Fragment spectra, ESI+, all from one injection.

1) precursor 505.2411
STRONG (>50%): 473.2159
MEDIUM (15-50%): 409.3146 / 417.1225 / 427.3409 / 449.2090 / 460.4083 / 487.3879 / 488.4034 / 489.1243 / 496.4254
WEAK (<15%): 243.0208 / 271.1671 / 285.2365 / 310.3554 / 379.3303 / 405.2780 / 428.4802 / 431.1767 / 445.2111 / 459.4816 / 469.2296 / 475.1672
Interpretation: Tentative composition C25H38NaO9+. Much of the strong signal is not assigned to this ion. It comes off at 27.0 min.

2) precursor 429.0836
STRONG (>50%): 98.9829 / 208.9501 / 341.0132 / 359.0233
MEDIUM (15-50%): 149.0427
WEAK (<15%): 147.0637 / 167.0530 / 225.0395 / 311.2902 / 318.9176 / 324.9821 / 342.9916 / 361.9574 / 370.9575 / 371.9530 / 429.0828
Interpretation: Reads as magnesium adduct ion (MgC18H19N3O6S+). It comes off at 27.6 min.

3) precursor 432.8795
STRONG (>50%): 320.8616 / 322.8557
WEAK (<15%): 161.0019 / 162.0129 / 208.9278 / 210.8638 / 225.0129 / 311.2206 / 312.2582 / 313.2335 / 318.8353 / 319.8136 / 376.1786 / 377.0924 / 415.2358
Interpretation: Reads as inorganic or metal-containing ion. A better scan would help confirm this. It comes off at 27.9 min.

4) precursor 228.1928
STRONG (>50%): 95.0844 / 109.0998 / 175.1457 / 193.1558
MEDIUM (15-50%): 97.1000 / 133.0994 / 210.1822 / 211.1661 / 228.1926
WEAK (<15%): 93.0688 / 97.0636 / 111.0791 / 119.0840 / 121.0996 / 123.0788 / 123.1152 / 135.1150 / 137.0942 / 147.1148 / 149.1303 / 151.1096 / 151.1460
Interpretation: Neutral losses: NH3 to 211.1661, H2O to 210.1822, H2O + NH3 to 193.1558. It comes off at 28.3 min.

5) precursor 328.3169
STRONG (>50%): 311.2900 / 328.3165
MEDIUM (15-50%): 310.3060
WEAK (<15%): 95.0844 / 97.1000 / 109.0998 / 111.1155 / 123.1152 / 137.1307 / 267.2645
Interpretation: Neutral losses: NH3 to 311.2900, H2O to 310.3060. It comes off at 28.3 min.

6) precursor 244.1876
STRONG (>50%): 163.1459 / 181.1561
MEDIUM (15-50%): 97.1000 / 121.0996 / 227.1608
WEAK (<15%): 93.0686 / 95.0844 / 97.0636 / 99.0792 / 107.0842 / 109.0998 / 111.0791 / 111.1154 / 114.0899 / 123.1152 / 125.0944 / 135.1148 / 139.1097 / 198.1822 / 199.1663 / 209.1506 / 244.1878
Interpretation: Neutral losses: NH3 to 227.1608, CH2O2 to 198.1822. It comes off at 28.4 min.

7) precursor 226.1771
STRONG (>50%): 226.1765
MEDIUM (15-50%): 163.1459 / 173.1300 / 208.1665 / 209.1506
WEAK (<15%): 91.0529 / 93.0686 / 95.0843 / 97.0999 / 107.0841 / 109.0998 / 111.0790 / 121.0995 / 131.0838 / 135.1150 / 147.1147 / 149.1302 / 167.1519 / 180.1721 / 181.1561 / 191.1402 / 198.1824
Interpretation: Neutral losses: NH3 to 209.1506, H2O to 208.1665, H2O + NH3 to 191.1402, CH2O2 to 180.1721. Candidate ion formulas, none certain: C11H25NNaO2+ 0.09. It comes off at 28.5 min.

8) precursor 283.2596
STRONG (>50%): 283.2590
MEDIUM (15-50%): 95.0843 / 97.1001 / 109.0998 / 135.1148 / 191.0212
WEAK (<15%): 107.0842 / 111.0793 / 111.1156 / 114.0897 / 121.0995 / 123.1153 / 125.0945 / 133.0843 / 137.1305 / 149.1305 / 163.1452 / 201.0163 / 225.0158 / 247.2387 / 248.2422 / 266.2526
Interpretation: Neutral losses: 2 H2O to 247.2387. It comes off at 28.5 min.

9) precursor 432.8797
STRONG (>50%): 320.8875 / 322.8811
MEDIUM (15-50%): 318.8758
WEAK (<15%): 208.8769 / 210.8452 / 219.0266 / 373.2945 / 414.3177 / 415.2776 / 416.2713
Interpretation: Reads as inorganic or metal-containing ion. It comes off at 28.9 min.

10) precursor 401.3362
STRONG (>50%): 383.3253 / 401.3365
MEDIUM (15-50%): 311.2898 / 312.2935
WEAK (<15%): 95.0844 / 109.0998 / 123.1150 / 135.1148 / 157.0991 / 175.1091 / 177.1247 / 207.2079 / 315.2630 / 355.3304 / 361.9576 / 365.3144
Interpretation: Neutral losses: H2O to 383.3253. Candidate ion formulas, none certain: C22H45N2O4+ 0.83. The first would be C22H44N2O4 as [M+H]+. Under C22H45N2O4+: main product ions: 383.3253 C22H43N2O3+, 365.3144 C22H41N2O2+. It comes off at 29.7 min.

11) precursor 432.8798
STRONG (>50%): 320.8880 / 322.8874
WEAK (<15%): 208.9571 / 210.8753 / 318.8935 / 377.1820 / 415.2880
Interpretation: Reads as inorganic or metal-containing ion. It comes off at 30.0 min.

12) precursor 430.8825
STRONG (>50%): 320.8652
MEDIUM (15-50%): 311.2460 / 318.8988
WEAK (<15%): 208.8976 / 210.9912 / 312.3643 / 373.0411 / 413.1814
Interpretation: Reads as inorganic or metal-containing ion. It comes off at 30.2 min.

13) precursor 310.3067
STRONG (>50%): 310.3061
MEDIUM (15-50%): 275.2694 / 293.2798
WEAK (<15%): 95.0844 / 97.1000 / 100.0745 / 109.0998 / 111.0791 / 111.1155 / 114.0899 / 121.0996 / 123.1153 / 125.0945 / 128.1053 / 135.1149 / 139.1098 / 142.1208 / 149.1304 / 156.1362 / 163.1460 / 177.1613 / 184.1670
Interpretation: Neutral losses: NH3 to 293.2798, H2O + NH3 to 275.2694. It comes off at 30.5 min.

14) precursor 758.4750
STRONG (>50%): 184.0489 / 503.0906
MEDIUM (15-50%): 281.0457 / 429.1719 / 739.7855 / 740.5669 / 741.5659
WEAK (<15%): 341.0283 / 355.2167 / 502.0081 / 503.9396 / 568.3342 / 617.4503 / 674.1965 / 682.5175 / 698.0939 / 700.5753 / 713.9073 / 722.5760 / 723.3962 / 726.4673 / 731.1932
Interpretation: A weak lead: PE 38:9, C43H68NO8P, [M+H]+. It comes off at 30.9 min.
Peak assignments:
  568.3342 C34H49O5P+•
  429.1719 C23H28NO5P+•
  281.0457 C16H9O5+

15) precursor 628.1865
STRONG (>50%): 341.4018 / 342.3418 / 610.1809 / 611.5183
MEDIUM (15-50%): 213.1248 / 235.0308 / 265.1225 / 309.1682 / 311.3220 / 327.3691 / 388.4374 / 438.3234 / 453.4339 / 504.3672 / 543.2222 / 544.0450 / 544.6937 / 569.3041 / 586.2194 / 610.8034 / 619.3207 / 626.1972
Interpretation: Tentative composition C27H34NO16+. It comes off at 31.0 min.

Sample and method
Organism or sample type: Homo sapiens
Acquired on: LTQ Orbitrap Velos
Run details: material: cultured lung cells, lipid extract; strain: Calu-3; extract: MPLEx chloroform/methanol, organic phase (lipids); time: 48 h; treatment: pandemic H1N1 influenza virus (Cal04); method: lipidomics LC-MS/MS, positive mode, C18 column, LTQ Orbitrap Velos
Title: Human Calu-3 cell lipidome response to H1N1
